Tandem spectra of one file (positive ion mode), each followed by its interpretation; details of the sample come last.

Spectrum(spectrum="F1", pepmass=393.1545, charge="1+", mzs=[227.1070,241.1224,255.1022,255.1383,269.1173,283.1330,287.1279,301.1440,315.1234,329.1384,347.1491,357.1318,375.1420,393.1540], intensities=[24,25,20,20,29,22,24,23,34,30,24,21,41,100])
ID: Likely formula C20H24O8 ([M+H]+, ion C20H25O8+). Confidence 0.91. RT 233 s.

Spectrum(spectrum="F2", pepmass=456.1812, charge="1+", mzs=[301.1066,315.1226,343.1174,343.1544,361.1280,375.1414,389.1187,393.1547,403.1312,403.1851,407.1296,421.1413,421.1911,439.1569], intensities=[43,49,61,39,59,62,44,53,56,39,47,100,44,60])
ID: Likely metal adduct ion. Confidence 0.55. RT 234 s.

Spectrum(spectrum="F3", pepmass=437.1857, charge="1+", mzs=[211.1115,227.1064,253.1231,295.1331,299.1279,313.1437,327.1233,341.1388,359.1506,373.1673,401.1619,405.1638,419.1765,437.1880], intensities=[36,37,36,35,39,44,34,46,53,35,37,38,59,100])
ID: Likely metal adduct ion. Confidence 0.61. RT 234 s.

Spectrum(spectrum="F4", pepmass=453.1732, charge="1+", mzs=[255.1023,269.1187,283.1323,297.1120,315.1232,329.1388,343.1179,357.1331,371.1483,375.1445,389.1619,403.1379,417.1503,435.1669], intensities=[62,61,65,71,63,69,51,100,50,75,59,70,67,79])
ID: Fragments: 375.1445 C20H23O7+, 357.1331 C20H21O6+, 329.1388 C19H21O5+, 297.1120 C18H17O4+. Best ion formula, uncertain: C20H30NaO10+. Confidence 0.53. RT 234 s.

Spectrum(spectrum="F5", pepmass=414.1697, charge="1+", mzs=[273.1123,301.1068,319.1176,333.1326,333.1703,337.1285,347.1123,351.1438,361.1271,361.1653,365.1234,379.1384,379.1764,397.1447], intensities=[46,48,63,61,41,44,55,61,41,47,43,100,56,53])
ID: Likely metal adduct ion. Confidence 0.70. RT 235 s.

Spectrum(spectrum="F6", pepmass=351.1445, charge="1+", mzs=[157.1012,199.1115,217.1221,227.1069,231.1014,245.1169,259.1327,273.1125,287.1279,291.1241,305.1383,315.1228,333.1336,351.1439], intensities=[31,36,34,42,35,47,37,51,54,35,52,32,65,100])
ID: Fragment formulas: 333.1336 C18H21O6+, 287.1279 C17H19O4+. Likely formula C18H22O7 ([M+H]+, ion C18H23O7+). Confidence 0.90. RT 235 s.

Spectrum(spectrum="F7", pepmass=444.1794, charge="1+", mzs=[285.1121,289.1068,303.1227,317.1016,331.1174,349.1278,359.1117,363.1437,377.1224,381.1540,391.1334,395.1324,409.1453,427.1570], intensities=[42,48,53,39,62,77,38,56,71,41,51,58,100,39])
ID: Likely metal adduct ion. Confidence 0.62. RT 235 s.

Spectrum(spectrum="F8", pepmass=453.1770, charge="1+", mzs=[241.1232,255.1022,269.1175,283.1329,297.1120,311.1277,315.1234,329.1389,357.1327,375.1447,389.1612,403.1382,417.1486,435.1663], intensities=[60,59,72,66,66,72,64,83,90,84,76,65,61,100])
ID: Assigned ions: 435.1663 C22H27O9+, 375.1447 C20H23O7+, 357.1327 C20H21O6+, 329.1389 C19H21O5+. Likely formula C22H28O10 ([M+H]+, ion C22H29O10+). Confidence 0.83. RT 236 s.

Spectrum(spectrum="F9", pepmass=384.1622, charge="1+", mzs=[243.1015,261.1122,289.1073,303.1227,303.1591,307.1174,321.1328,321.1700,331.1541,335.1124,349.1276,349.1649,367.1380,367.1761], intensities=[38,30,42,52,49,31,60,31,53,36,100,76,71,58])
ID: Probably not a sample metabolite as such: calcium adduct ion, CaC13H32N2O6S+. Confidence 0.72. RT 236 s.

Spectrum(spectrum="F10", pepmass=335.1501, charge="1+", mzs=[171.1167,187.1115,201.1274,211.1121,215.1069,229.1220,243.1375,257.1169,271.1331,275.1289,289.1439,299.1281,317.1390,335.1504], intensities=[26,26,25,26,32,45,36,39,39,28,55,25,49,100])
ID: Likely formula C18H22O6 ([M+H]+, ion C18H23O6+). Confidence 0.74. RT 237 s.

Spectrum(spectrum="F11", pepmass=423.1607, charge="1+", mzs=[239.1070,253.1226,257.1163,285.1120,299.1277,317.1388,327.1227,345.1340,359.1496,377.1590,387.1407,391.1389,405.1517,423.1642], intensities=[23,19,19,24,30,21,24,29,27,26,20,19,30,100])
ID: Probably not a sample metabolite as such: calcium adduct ion, CaC16H33NO7S+. Confidence 0.82. RT 237 s.

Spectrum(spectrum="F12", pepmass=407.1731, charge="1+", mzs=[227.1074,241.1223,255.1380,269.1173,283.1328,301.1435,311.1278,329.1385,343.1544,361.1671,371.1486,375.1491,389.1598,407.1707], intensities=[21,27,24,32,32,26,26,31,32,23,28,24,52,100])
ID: Probably not a sample metabolite as such: calcium adduct ion, CaC17H34NO5Cl+. Confidence 0.67. RT 237 s.

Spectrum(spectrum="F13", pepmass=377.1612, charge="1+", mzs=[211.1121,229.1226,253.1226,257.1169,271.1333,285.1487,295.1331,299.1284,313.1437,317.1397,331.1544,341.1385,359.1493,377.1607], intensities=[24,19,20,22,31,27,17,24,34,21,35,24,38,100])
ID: Assigned ions: 359.1493 C20H23O6+, 331.1544 C19H23O5+, 313.1437 C19H21O4+, 271.1333 C17H19O3+. Likely formula C20H24O7 ([M+H]+, ion C20H25O7+). Confidence 0.75. RT 238 s.
Possible structures for C20H24O7 [M+H]+ (probability): 7% Ailanthone, C=C1C(O)C2(O)OCC34C(CC5C(C)=CC(=O)C(O)C5(C)C23)OC(=O)CC14; 5% CC1C(=O)OC2CC34C5CC(C(C)(C)C)C36CC(=O)OC6OC4(C(=O)O5)C21; 5% Shinjudilactone, CC1=CC(=O)C(O)C2(C)C1CC1OC(=O)CC3C(C)C4(O)C(=O)OCC13C42; 83% something else

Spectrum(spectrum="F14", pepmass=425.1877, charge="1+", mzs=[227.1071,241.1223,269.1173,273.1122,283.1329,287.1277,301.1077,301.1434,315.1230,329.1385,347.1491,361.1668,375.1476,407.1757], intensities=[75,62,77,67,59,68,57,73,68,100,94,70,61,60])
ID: Probably not a sample metabolite as such: calcium adduct ion, CaC17H37O7S+. Confidence 0.58. RT 239 s.

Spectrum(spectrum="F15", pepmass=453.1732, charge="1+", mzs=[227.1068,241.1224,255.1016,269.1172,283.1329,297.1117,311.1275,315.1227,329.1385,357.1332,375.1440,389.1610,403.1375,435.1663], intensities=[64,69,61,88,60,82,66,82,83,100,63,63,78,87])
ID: Likely formula C22H28O10 ([M+H]+, ion C22H29O10+). This scan alone may not settle the call. Confidence 0.78. RT 239 s.

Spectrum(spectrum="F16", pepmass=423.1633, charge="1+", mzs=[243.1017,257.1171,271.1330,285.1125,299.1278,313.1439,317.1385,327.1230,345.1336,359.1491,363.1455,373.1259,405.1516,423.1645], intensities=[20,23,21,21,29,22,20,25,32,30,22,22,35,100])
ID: Likely formula C21H26O9 ([M+H]+, ion C21H27O9+). Confidence 0.89. RT 240 s.

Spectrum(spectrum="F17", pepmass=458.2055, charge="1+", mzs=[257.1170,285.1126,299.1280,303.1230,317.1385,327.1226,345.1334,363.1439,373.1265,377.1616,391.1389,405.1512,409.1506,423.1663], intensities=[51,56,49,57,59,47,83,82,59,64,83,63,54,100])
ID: Likely metal adduct ion. Confidence 0.64. RT 241 s.

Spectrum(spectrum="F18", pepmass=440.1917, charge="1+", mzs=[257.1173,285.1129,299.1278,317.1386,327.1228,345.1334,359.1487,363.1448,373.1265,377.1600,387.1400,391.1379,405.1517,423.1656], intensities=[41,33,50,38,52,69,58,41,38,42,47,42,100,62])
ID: Fragment formulas: 423.1656 C21H27O9+, 377.1600 C20H25O7+, 359.1487 C20H23O6+, 345.1334 C19H21O6+, 327.1228 C19H19O5+, 299.1278 C18H19O4+. Ion formula C21H30NO9+; adduct and structure open. Confidence 0.99. RT 242 s.

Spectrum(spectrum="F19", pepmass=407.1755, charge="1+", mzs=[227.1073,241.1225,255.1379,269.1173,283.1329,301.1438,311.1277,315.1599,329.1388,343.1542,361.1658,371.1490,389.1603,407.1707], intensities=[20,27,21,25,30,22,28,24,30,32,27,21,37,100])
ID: Probably not a sample metabolite as such: calcium adduct ion, CaC17H34NO5Cl+. Confidence 0.67. RT 242 s.

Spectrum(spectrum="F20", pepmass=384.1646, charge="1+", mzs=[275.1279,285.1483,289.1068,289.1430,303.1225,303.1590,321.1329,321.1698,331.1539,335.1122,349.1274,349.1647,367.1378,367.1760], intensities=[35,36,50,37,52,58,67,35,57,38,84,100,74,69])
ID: Fragments: 367.1378 C18H23O8+, 349.1274 C18H21O7+, 321.1329 C17H21O6+, 303.1225 C17H19O5+. Ion formula C18H26NO8+; adduct and structure open. Confidence 0.99. RT 242 s.

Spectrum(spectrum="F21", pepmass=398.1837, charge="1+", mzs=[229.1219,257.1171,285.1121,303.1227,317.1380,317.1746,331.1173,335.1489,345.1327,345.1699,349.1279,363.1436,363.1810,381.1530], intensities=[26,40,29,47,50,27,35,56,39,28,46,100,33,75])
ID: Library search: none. Formula: undetermined. RT 242 s.

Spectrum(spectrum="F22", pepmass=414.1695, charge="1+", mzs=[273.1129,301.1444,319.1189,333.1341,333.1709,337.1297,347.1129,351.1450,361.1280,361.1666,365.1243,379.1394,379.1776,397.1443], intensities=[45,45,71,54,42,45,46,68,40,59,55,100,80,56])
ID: Likely metal adduct ion. Confidence 0.70. RT 243 s.

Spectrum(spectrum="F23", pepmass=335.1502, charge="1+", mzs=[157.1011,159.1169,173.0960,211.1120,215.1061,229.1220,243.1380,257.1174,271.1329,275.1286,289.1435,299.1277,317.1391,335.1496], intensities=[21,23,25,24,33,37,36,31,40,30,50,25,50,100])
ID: Peaks explained: 317.1391 C18H21O5+, 289.1435 C17H21O4+, 271.1329 C17H19O3+, 243.1380 C16H19O2+, 229.1220 C15H17O2+, 215.1061 C14H15O2+. Likely formula C18H22O6 ([M+H]+, ion C18H23O6+). Confidence 0.73. RT 244 s.

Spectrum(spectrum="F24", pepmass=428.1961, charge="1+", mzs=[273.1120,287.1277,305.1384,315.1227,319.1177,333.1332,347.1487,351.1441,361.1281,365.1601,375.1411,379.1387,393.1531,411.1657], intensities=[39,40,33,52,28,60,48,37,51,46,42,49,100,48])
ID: Likely metal adduct ion. Confidence 0.69. RT 244 s.

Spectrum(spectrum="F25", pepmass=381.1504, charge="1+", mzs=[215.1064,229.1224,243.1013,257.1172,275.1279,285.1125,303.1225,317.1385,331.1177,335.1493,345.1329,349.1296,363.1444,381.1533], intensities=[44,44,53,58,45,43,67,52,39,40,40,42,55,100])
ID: Probably not a sample metabolite as such: calcium adduct ion, CaC14H31NO6S+. Confidence 0.60. RT 244 s.

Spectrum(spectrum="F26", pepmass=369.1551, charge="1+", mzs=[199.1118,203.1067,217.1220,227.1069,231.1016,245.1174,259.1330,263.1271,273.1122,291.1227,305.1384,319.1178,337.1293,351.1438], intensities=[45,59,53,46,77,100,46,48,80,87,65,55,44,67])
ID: Peaks explained: 291.1227 C16H19O5+, 245.1174 C15H17O3+. Likely formula C18H24O8 ([M+H]+, ion C18H25O8+). Confidence 0.89. RT 245 s.

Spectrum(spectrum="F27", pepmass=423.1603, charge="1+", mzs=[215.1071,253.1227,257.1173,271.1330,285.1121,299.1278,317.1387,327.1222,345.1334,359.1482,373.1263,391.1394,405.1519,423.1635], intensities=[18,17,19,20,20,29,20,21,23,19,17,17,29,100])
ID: Probably not a sample metabolite as such: calcium adduct ion, CaC16H33NO7S+. Confidence 0.82. RT 245 s.

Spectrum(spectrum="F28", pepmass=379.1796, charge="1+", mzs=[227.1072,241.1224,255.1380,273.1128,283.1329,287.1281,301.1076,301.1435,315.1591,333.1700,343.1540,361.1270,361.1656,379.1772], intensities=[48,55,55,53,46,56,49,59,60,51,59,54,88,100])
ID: Probably not a sample metabolite as such: calcium adduct ion, CaC16H34NO4Cl+. Confidence 0.53. RT 246 s.

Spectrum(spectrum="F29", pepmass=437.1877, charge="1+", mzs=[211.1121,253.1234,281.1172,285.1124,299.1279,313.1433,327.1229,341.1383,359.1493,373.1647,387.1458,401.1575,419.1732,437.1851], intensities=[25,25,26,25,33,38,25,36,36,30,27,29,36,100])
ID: Likely metal adduct ion. Confidence 0.61. RT 247 s.

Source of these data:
Source given for the study: environmental samples
MS platform: Q Exactive
Study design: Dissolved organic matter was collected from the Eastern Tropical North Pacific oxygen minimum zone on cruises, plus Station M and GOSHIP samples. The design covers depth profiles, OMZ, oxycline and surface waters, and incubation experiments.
Extract: solid phase extraction (PPL), methanol
Method: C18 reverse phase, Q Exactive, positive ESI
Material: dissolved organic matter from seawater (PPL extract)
Dataset: Lab ETNP 2017 and 2018
Accession: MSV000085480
